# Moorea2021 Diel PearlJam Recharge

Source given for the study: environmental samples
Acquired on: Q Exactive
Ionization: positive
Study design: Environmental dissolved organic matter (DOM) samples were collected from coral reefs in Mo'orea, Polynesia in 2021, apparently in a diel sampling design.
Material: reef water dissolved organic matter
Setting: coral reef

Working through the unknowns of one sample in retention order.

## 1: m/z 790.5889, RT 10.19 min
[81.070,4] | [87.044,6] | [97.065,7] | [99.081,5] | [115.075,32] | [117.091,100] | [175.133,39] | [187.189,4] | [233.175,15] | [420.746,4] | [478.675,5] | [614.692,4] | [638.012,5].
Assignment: Likely CC(O)COC(C)COC(C)COC(C)COC(C)COC(C)COC(C)COC(C)COC(C)COC(C)COC(C)COC(C)COC(C)CO (C39H80O14, [M+NH4]+). Estimated probability 0.75.
Peaks: m/z 81.070 C6H9+; m/z 87.044 C4H7O2+; m/z 97.065 C6H9O+; m/z 99.081 C6H11O+; m/z 115.075 C6H11O2+; m/z 117.091 C6H13O2+; m/z 175.133 C9H19O3+; m/z 233.175 C12H25O4+
Structure candidates for C39H80O14 [M+NH4]+, most likely first: CC(O)COC(C)COC(C)COC(C)COC(C)COC(C)COC(C)COC(C)COC(C)COC(C)COC(C)COC(C)COC(C)CO, p=0.75; other, p=0.25

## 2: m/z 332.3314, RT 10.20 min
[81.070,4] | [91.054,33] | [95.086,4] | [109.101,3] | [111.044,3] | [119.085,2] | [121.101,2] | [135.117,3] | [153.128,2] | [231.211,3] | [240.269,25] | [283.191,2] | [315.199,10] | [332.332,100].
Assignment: [M]+ of C23H42N; a weak lead is Benzyl-dimethyl-tetradecylammonium, CCCCCCCCCCCCCC[N+](C)(C)Cc1ccccc1 or something close to it. Class: Benzene and substituted derivatives. This scan alone may not settle the call. Estimated probability 0.52.
Peaks: m/z 81.070 C6H9+; m/z 91.054 C7H7+; m/z 95.086 C7H11+; m/z 109.101 C8H13+; m/z 119.085 C9H11+; m/z 121.101 C9H13+; m/z 135.117 C10H15+; m/z 231.211 C17H27+; m/z 240.269 C16H34N+ (C7H8 lost); m/z 332.332 C23H42N+ precursor
Structure candidates for C23H42N [M]+, most likely first: Benzyl-dimethyl-tetradecylammonium, CCCCCCCCCCCCCC[N+](C)(C)Cc1ccccc1, p=0.52; other, p=0.48

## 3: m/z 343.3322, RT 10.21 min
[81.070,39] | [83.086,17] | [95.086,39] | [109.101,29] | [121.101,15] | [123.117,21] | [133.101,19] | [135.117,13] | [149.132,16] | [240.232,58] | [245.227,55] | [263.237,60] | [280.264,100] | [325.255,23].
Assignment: Small ions: 135.117 C10H15+, 133.101 C10H13+, 123.117 C9H15+, 121.101 C9H13+, 109.101 C8H13+, 95.086 C7H11+, 83.086 C6H11+, 81.070 C6H9+. Candidate ion formulas, none certain: C20H43N2O2+ 0.44. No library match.

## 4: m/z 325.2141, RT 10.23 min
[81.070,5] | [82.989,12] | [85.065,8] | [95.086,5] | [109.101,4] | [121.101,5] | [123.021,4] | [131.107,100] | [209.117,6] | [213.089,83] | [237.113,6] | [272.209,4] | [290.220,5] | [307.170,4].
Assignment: Ion formula probably C15H34O5P+. This scan alone may not settle the call. Estimated probability 0.77.
Peaks: m/z 81.070 C6H9+; m/z 82.989 H4O3P+; m/z 85.065 C5H9O+; m/z 95.086 C7H11+; m/z 121.101 C9H13+; m/z 131.107 C7H15O2+; m/z 213.089 C7H18O5P+

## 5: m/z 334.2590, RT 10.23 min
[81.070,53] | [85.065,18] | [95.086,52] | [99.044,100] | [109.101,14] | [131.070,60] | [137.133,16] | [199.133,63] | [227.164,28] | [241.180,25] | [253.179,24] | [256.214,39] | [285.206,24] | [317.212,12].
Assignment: Ion formula probably C17H36NO5+. Estimated probability 0.84.
Peaks: m/z 81.070 C6H9+; m/z 85.065 C5H9O+; m/z 95.086 C7H11+; m/z 99.044 C5H7O2+; m/z 109.101 C8H13+; m/z 131.070 C6H11O3+; m/z 137.133 C10H17+; m/z 241.180 C14H25O3+ (C3H11NO2 lost); m/z 253.179 C15H25O3+ (C2H11NO2 lost); m/z 285.206 C16H29O4+ (CH7NO lost)

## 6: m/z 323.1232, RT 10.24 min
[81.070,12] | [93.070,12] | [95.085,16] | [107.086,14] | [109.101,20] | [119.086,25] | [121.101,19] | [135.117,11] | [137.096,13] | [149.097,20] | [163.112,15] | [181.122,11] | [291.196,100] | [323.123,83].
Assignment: Small ions: 163.112 C11H15O+, 149.097 C10H13O+, 137.096 C9H13O+, 135.117 C10H15+, 121.101 C9H13+, 119.086 C9H11+, 109.101 C8H13+, 107.086 C8H11+, 95.085 C7H11+, 93.070 C7H9+, 81.070 C6H9+. Formula: undetermined. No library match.

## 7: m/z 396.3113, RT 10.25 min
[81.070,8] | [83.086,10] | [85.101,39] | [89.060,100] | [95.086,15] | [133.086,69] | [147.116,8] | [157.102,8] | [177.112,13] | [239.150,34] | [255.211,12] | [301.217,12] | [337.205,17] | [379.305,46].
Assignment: Ion formula probably C23H42NO4+. Estimated probability 0.66.
Peaks: m/z 81.070 C6H9+; m/z 83.086 C6H11+; m/z 85.101 C6H13+; m/z 95.086 C7H11+; m/z 147.116 C11H15+; m/z 157.102 C12H13+; m/z 301.217 C20H29O2+ (C3H13NO2 lost)

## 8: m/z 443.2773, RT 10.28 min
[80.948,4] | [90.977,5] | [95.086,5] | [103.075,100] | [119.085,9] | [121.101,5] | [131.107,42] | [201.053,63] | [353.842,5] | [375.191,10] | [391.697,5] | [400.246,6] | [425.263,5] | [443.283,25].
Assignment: Ion formula probably C20H44O8P+. Estimated probability 0.54.
Peaks: m/z 95.086 C7H11+; m/z 103.075 C5H11O2+; m/z 119.085 C9H11+; m/z 121.101 C9H13+; m/z 131.107 C7H15O2+; m/z 201.053 C5H14O6P+

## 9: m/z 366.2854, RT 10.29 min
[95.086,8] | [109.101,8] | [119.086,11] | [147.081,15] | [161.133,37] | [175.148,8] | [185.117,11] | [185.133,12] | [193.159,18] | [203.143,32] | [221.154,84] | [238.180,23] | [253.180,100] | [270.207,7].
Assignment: Ion formula probably C18H40NO6+. Another ion of the same compound would help confirm this. Estimated probability 0.84.
Peaks: m/z 95.086 C7H11+; m/z 109.101 C8H13+; m/z 119.086 C9H11+; m/z 147.081 C10H11O+; m/z 161.133 C12H17+; m/z 175.148 C13H19+; m/z 185.117 C10H17O3+; m/z 185.133 C14H17+; m/z 193.159 C13H21O+; m/z 253.180 C15H25O3+; m/z 270.207 C15H28NO3+ (C3H12O3 lost)

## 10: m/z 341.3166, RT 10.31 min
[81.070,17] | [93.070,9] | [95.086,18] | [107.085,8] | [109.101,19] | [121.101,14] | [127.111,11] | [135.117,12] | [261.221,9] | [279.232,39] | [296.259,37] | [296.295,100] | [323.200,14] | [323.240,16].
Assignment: Ion formula probably C20H41N2O2+. Another ion of the same compound would help confirm this. Estimated probability 0.61.
Peaks: m/z 81.070 C6H9+; m/z 93.070 C7H9+; m/z 95.086 C7H11+; m/z 107.085 C8H11+; m/z 109.101 C8H13+; m/z 121.101 C9H13+; m/z 127.111 C8H15O+; m/z 135.117 C10H15+; m/z 296.259 C18H34NO2+ (C2H7N lost); m/z 296.295 C19H38NO+ (CH3NO lost)

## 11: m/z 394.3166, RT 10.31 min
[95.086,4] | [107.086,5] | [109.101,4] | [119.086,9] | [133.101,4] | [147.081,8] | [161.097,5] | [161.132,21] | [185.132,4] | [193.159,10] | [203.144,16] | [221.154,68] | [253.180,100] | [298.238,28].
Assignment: Small ions: 161.132 C12H17+, 119.086 C9H11+, 107.086 C8H11+. Candidate ion formulas, none certain: C20H44NO6+ 0.25. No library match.

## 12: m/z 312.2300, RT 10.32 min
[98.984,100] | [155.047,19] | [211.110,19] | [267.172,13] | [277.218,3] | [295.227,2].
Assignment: C14H35NO4P+; most likely C14H31O4P as [M+NH4]+. No structure assigned. Estimated probability 0.72.
Peaks: m/z 98.984 H4O4P+; m/z 155.047 C4H12O4P+; m/z 211.110 C8H20O4P+; m/z 267.172 C12H28O4P+ (C2H7N lost)
Structure candidates for C14H31O4P [M+NH4]+, most likely first: dibutyl hexyl phosphate, CCCCCCOP(=O)(OCCCC)OCCCC, p=0.11; butyl ethyl octyl phosphate, CCCCCCCCOP(=O)(OCC)OCCCC, p=0.04; other, p=0.85

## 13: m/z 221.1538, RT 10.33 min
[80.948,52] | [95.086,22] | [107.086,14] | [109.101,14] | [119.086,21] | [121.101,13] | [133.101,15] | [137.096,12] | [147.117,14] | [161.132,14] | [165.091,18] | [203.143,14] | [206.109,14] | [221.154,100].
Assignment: Ion formula C14H21O2+; adduct and structure open. Estimated probability 1.00.
Peaks: m/z 95.086 C7H11+; m/z 107.086 C8H11+; m/z 109.101 C8H13+; m/z 119.086 C9H11+; m/z 121.101 C9H13+; m/z 133.101 C10H13+ (C4H8O2 lost); m/z 137.096 C9H13O+ (C5H8O lost); m/z 147.117 C11H15+ (C3H6O2 lost); m/z 161.132 C12H17+ (C2H4O2 lost); m/z 165.091 C10H13O2+ (C4H8 lost); m/z 203.143 C14H19O+ (H2O lost); m/z 221.154 C14H21O2+ precursor

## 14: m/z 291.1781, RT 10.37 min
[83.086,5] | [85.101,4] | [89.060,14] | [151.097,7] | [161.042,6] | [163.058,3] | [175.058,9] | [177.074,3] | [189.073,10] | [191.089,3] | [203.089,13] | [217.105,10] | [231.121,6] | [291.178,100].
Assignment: Ion formula probably C18H27OS+. Estimated probability 0.90.
Peaks: m/z 83.086 C6H11+; m/z 85.101 C6H13+; m/z 161.042 C10H9S+; m/z 163.058 C10H11S+; m/z 175.058 C11H11S+; m/z 177.074 C11H13S+; m/z 189.073 C12H13S+; m/z 191.089 C12H15S+; m/z 203.089 C13H15S+ (C5H12O lost); m/z 217.105 C14H17S+ (C4H10O lost); m/z 231.121 C15H19S+ (C3H8O lost); m/z 291.178 C18H27OS+ precursor

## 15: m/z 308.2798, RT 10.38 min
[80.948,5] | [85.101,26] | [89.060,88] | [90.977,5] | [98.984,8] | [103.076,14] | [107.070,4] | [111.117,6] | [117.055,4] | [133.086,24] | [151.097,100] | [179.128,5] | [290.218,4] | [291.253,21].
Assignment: [M+NH4]+ of C16H34O4; a weak lead is 2-[2-(2-decoxyethoxy)ethoxy]ethanol, CCCCCCCCCCOCCOCCOCCO or something close to it. Estimated probability 0.54.
Peaks: m/z 85.101 C6H13+; m/z 103.076 C5H11O2+; m/z 107.070 C4H11O3+; m/z 111.117 C8H15+; m/z 117.055 C5H9O3+; m/z 151.097 C6H15O4+; m/z 179.128 C8H19O4+; m/z 291.253 C16H35O4+ (NH3 lost)
Structure candidates for C16H34O4 [M+NH4]+, most likely first: 2-[2-(2-decoxyethoxy)ethoxy]ethanol, CCCCCCCCCCOCCOCCOCCO, p=0.54; 2-[2-[2-(8-methylnonoxy)ethoxy]ethoxy]ethanol, CC(C)CCCCCCCOCCOCCOCCO, p=0.11; other, p=0.35
